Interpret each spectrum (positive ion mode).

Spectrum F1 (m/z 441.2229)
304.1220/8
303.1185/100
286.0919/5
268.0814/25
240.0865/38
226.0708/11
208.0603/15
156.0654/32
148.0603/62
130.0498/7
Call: Best ion formula, uncertain: C21H33N2O8+. Observed at 167 s.
Annotated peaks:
- 303.1185 C12H19N2O7+
- 286.0919 C12H16NO7+
- 268.0814 C12H14NO6+
- 240.0865 C11H14NO5+
- 226.0708 C10H12NO5+
- 208.0603 C10H10NO4+
- 156.0654 C7H10NO3+
- 148.0603 C5H10NO4+
- 130.0498 C5H8NO3+

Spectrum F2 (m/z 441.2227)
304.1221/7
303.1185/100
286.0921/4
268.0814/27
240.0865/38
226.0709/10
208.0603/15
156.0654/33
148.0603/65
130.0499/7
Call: Best ion formula, uncertain: C21H33N2O8+. Observed at 172 s.
Annotated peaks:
- 303.1185 C12H19N2O7+
- 286.0921 C12H16NO7+
- 268.0814 C12H14NO6+
- 240.0865 C11H14NO5+
- 226.0709 C10H12NO5+
- 208.0603 C10H10NO4+
- 156.0654 C7H10NO3+
- 148.0603 C5H10NO4+
- 130.0499 C5H8NO3+

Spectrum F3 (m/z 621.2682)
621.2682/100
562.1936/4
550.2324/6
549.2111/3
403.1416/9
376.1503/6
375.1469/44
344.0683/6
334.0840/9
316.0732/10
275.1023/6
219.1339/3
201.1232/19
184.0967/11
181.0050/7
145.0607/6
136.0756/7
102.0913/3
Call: Neutral losses: C3H9N to 562.1936. Fragments with one fitting formula: 145.0607 C5H9N2O3+. Formula: undetermined. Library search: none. Observed at 173 s.

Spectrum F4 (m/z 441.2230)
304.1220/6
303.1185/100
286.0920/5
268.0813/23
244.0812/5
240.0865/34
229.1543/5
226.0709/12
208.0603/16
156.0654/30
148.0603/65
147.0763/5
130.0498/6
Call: Best ion formula, uncertain: C21H33N2O8+. Observed at 177 s.
Annotated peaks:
- 303.1185 C12H19N2O7+
- 286.0920 C12H16NO7+
- 268.0813 C12H14NO6+
- 244.0812 C10H14NO6+
- 240.0865 C11H14NO5+
- 229.1543 C11H21N2O3+
- 226.0709 C10H12NO5+
- 208.0603 C10H10NO4+
- 156.0654 C7H10NO3+
- 148.0603 C5H10NO4+
- 147.0763 C5H11N2O3+
- 130.0498 C5H8NO3+

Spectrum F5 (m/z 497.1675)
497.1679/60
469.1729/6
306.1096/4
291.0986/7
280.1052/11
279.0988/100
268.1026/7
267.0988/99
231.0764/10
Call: Tentatively Guanitrypmycin B2-2, Nc1nc2[nH]c(C34CC5C(=O)NC(=Cc6ccc(O)cc6)C(=O)N5C3Nc3ccccc34)nc2c(=O)[nH]1 or a related isomer (C25H20N8O4, [M+H]+). Observed at 191 s.
Annotated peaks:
- 497.1679 C25H21N8O4+ precursor
- 469.1729 C24H21N8O3+
- 306.1096 C15H12N7O+
- 291.0986 C15H11N6O+
- 280.1052 C11H14N5O4+
- 279.0988 C14H11N6O+
- 267.0988 C13H11N6O+
- 231.0764 C12H11N2O3+
Possible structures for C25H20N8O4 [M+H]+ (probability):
- Guanitrypmycin B2-2, Nc1nc2[nH]c(C34CC5C(=O)NC(=Cc6ccc(O)cc6)C(=O)N5C3Nc3ccccc34)nc2c(=O)[nH]1 (0.11)
- Nc1nc2nc(-c3[nH]c4ccccc4c3CC3NC(=O)C(=Cc4ccc(O)cc4)NC3=O)[nH]c2c(=O)[nH]1 (0.04)
- other (0.85)

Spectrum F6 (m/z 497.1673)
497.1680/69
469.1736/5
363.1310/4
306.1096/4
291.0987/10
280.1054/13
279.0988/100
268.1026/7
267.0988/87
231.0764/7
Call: Tentatively Guanitrypmycin B2-2, Nc1nc2[nH]c(C34CC5C(=O)NC(=Cc6ccc(O)cc6)C(=O)N5C3Nc3ccccc34)nc2c(=O)[nH]1 or a related isomer (C25H20N8O4, [M+H]+). Observed at 198 s.
Annotated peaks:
- 497.1680 C25H21N8O4+ precursor
- 469.1736 C24H21N8O3+
- 363.1310 C17H15N8O2+
- 306.1096 C15H12N7O+
- 291.0987 C15H11N6O+
- 280.1054 C11H14N5O4+
- 279.0988 C14H11N6O+
- 267.0988 C13H11N6O+
- 231.0764 C12H11N2O3+
Possible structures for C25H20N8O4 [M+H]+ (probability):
- Guanitrypmycin B2-2, Nc1nc2[nH]c(C34CC5C(=O)NC(=Cc6ccc(O)cc6)C(=O)N5C3Nc3ccccc34)nc2c(=O)[nH]1 (0.11)
- Nc1nc2nc(-c3[nH]c4ccccc4c3CC3NC(=O)C(=Cc4ccc(O)cc4)NC3=O)[nH]c2c(=O)[nH]1 (0.04)
- other (0.85)

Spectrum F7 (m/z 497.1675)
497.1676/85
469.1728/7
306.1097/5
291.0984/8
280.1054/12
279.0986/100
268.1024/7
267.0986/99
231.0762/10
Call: Tentatively Guanitrypmycin B2-2, Nc1nc2[nH]c(C34CC5C(=O)NC(=Cc6ccc(O)cc6)C(=O)N5C3Nc3ccccc34)nc2c(=O)[nH]1 or a related isomer (C25H20N8O4, [M+H]+). Observed at 204 s.
Annotated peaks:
- 497.1676 C25H21N8O4+ precursor
- 469.1728 C24H21N8O3+
- 306.1097 C15H12N7O+
- 291.0984 C15H11N6O+
- 280.1054 C11H14N5O4+
- 279.0986 C14H11N6O+
- 267.0986 C13H11N6O+
- 231.0762 C12H11N2O3+
Possible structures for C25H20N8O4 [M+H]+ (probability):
- Guanitrypmycin B2-2, Nc1nc2[nH]c(C34CC5C(=O)NC(=Cc6ccc(O)cc6)C(=O)N5C3Nc3ccccc34)nc2c(=O)[nH]1 (0.11)
- Nc1nc2nc(-c3[nH]c4ccccc4c3CC3NC(=O)C(=Cc4ccc(O)cc4)NC3=O)[nH]c2c(=O)[nH]1 (0.04)
- other (0.85)

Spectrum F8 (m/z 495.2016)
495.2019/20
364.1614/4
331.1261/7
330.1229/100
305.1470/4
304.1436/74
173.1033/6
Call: Ion C21H31N6O6S+, likely [M+H]+ of C21H30N6O6S; structure open. Class: Carboxylic acids and derivatives. Observed at 211 s.
Annotated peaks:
- 495.2019 C21H31N6O6S+ precursor
- 364.1614 C16H22N5O5+
- 173.1033 C6H13N4O2+

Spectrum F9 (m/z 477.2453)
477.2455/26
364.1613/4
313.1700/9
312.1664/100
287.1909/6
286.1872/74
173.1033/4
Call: Ion C22H33N6O6+, likely [M+H]+ of C22H32N6O6; structure open. Class: Carboxylic acids and derivatives. Observed at 236 s.
Annotated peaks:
- 477.2455 C22H33N6O6+ precursor
- 364.1613 C16H22N5O5+
- 312.1664 C13H22N5O4+
- 286.1872 C12H24N5O3+
- 173.1033 C6H13N4O2+

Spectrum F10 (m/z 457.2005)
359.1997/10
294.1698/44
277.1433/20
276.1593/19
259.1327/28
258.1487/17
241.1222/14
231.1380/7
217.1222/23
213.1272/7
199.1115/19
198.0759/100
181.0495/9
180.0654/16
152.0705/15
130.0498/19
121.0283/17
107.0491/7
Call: Ion C21H33N2O7S+, likely [M+H]+ of C21H32N2O7S; structure open. Observed at 237 s.
Annotated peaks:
- 359.1997 C17H31N2O4S+
- 294.1698 C16H24NO4+
- 277.1433 C16H21O4+
- 276.1593 C16H22NO3+
- 259.1327 C16H19O3+
- 258.1487 C16H20NO2+
- 231.1380 C15H19O2+
- 217.1222 C14H17O2+
- 213.1272 C15H17O+
- 199.1115 C14H15O+
- 198.0759 C9H12NO4+
- 181.0495 C9H9O4+
- 180.0654 C9H10NO3+
- 152.0705 C8H10NO2+
- 130.0498 C5H8NO3+
- 121.0283 C7H5O2+
- 107.0491 C7H7O+

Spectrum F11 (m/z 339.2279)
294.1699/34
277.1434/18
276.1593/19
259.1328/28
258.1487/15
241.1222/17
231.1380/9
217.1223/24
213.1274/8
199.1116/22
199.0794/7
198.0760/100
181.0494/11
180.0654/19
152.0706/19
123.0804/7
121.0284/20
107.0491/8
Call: Neutral losses: C2H7N to 294.1699. Formula: undetermined. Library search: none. Observed at 260 s.

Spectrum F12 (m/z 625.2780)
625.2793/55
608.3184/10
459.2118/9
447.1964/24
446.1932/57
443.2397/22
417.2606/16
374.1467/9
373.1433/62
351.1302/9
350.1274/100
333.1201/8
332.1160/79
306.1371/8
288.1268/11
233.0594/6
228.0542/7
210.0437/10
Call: Tentative formulas, best first: C30H45N2O10S+, score 0.19. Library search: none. Observed at 261 s.

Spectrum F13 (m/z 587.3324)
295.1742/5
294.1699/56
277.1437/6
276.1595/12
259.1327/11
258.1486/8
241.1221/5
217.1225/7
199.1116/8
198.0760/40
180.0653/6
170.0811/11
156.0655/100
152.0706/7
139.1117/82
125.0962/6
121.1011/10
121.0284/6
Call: Best ion formula, uncertain: C32H47N2O8+. Observed at 264 s.
Annotated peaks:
- 294.1699 C16H24NO4+
- 277.1437 C16H21O4+
- 276.1595 C16H22NO3+
- 259.1327 C16H19O3+
- 258.1486 C16H20NO2+
- 241.1221 C16H17O2+
- 217.1225 C14H17O2+
- 199.1116 C14H15O+
- 198.0760 C9H12NO4+
- 180.0653 C9H10NO3+
- 170.0811 C8H12NO3+
- 156.0655 C7H10NO3+
- 152.0706 C8H10NO2+
- 139.1117 C9H15O+
- 125.0962 C8H13O+
- 121.1011 C9H13+
- 121.0284 C7H5O2+

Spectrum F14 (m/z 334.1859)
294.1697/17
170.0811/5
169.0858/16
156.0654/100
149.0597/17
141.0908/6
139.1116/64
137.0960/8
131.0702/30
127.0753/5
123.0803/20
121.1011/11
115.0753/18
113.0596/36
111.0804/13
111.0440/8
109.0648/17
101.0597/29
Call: Best ion formula, uncertain: C15H28NO7+. This scan alone may not settle the call. Observed at 267 s.
Annotated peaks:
- 170.0811 C8H12NO3+
- 169.0858 C9H13O3+
- 156.0654 C7H10NO3+
- 149.0597 C9H9O2+
- 141.0908 C8H13O2+
- 139.1116 C9H15O+
- 137.0960 C9H13O+
- 131.0702 C6H11O3+
- 127.0753 C7H11O2+
- 123.0803 C8H11O+
- 121.1011 C9H13+
- 115.0753 C6H11O2+
- 113.0596 C6H9O2+
- 111.0804 C7H11O+
- 111.0440 C6H7O2+
- 109.0648 C7H9O+
- 101.0597 C5H9O2+

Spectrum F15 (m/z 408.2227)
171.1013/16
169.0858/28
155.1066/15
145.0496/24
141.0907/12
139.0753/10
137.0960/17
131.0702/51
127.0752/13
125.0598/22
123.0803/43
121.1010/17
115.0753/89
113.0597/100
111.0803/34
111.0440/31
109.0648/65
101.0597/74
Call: Ion C18H34NO9+, likely [M+NH4]+ of C18H30O9; structure open. Observed at 280 s.
Annotated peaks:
- 171.1013 C9H15O3+
- 169.0858 C9H13O3+
- 155.1066 C9H15O2+
- 145.0496 C6H9O4+
- 141.0907 C8H13O2+
- 139.0753 C8H11O2+
- 137.0960 C9H13O+
- 131.0702 C6H11O3+
- 127.0752 C7H11O2+
- 125.0598 C7H9O2+
- 123.0803 C8H11O+
- 121.1010 C9H13+
- 115.0753 C6H11O2+
- 113.0597 C6H9O2+
- 111.0803 C7H11O+
- 111.0440 C6H7O2+
- 109.0648 C7H9O+
- 101.0597 C5H9O2+

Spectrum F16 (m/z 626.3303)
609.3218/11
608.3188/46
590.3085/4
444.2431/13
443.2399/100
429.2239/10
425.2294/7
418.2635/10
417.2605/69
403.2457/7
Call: Best ion formula, uncertain: C31H44N7O7+. Another ion of the same compound would help confirm this. Observed at 281 s.
Annotated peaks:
- 608.3188 C31H42N7O6+
- 590.3085 C31H40N7O5+
- 443.2399 C22H31N6O4+
- 429.2239 C21H29N6O4+

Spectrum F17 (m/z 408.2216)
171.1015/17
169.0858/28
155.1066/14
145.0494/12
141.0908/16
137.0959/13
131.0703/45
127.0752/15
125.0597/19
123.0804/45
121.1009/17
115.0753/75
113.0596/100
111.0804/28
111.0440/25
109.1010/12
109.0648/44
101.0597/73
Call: Ion C18H34NO9+, likely [M+NH4]+ of C18H30O9; structure open. Observed at 285 s.
Annotated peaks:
- 171.1015 C9H15O3+
- 169.0858 C9H13O3+
- 155.1066 C9H15O2+
- 145.0494 C6H9O4+
- 141.0908 C8H13O2+
- 137.0959 C9H13O+
- 131.0703 C6H11O3+
- 127.0752 C7H11O2+
- 125.0597 C7H9O2+
- 123.0804 C8H11O+
- 121.1009 C9H13+
- 115.0753 C6H11O2+
- 113.0596 C6H9O2+
- 111.0804 C7H11O+
- 111.0440 C6H7O2+
- 109.1010 C8H13+
- 109.0648 C7H9O+
- 101.0597 C5H9O2+

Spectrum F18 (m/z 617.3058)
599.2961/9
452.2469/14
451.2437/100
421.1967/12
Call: Tentative formulas, best first: C32H45N2O10+, score 0.39. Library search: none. Observed at 307 s.

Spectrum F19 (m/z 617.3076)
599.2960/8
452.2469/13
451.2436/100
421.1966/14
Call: Tentative formulas, best first: C32H45N2O10+, score 0.50. If right, neutral C32H44N2O10, [M+H]+. Assuming C32H45N2O10+: fragment formulas: 599.2960 C32H43N2O9+, 451.2436 C23H35N2O7+, 421.1966 C21H29N2O7+. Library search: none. Observed at 314 s.

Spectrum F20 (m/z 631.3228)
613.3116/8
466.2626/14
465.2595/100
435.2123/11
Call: Tentative formulas, best first: C33H47N2O10+, score 0.44. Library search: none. Observed at 327 s.

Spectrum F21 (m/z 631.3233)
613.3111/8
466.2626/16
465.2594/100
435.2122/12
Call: Tentative formulas, best first: C33H47N2O10+, score 0.30. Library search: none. Observed at 336 s.

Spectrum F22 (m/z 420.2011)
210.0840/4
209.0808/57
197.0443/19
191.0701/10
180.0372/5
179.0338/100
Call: Ion C22H30NO7+, likely [M+NH4]+ of C22H26O7; structure open. Observed at 338 s.
Annotated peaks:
- 209.0808 C11H13O4+
- 197.0443 C9H9O5+
- 191.0701 C11H11O3+
- 179.0338 C9H7O4+

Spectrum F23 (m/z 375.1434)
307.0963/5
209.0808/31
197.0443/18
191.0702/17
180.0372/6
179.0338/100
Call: Ion C20H23O7+, likely [M+H]+ of C20H22O7; structure open. Observed at 339 s.
Annotated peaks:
- 307.0963 C19H15O4+
- 209.0808 C11H13O4+
- 197.0443 C9H9O5+
- 191.0702 C11H11O3+
- 179.0338 C9H7O4+

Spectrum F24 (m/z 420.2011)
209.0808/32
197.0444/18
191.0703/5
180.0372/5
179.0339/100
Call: Ion C22H30NO7+, likely [M+NH4]+ of C22H26O7; structure open. Observed at 349 s.
Annotated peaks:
- 209.0808 C11H13O4+
- 197.0444 C9H9O5+
- 191.0703 C11H11O3+
- 179.0339 C9H7O4+

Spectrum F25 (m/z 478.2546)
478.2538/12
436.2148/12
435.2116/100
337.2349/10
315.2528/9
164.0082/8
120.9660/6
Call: A weak lead: LPE 15:0;O, C20H42NO8P, [M+Na]+. Observed at 370 s.
Annotated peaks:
- 478.2538 C20H42NNaO8P+ precursor
- 435.2116 C18H37NaO8P+
- 337.2349 C18H34NaO4+
- 315.2528 C18H35O4+
- 164.0082 C2H8NNaO4P+

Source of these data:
Source: Streptomyces sp.
Instrument: Q Exactive
Study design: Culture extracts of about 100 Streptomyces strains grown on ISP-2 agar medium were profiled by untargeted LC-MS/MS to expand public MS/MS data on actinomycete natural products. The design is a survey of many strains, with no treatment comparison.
Run details: time: 14 days; method: C18 reversed phase, positive mode DDA, Q Exactive; extract: methanol; material: culture extract; medium: ISP-2 agar
Data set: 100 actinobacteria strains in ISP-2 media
Keywords: Streptomyces, Natural Products, Actinobacteria
